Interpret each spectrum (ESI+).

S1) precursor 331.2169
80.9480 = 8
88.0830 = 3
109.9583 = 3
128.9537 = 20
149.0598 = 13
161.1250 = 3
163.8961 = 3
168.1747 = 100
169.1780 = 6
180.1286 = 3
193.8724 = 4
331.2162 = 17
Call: By mass alone: 168.1747 C11H22N+. Candidate ion formulas, none certain: C23H27N2+, score 0.15. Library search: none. Observed at 214 s.

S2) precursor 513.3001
95.0856 = 15 "C7H11+"
126.0220 = 100 "C2H8NO3S+"
208.0639 = 55 "C7H14NO4S+"
211.1480 = 15 "C16H19+"
227.1427 = 20 "C16H19O+"
235.1483 = 18
253.1583 = 15
255.2106 = 36 "C19H27+"
317.2266 = 28
335.2365 = 79
353.2466 = 23
460.2502 = 23
462.2693 = 15
478.2616 = 34 "C26H40NO5S+ (H2O + NH3 lost)"
Call: Best ion formula, uncertain: C26H45N2O6S+. Another ion of the same compound would help confirm this. Observed at 213 s.

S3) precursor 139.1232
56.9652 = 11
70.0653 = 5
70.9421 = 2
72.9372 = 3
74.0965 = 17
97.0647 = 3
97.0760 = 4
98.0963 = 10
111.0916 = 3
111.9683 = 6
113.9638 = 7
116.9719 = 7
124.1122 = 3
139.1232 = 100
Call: Best ion formula, uncertain: C8H15N2+. The call may need more than this one scan. Observed at 212 s.

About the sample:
Sample origin: Mus sp.
Instrument: Q Exactive
Material: small intestine lumen contents
Title: Mice GI lumen contents
Repository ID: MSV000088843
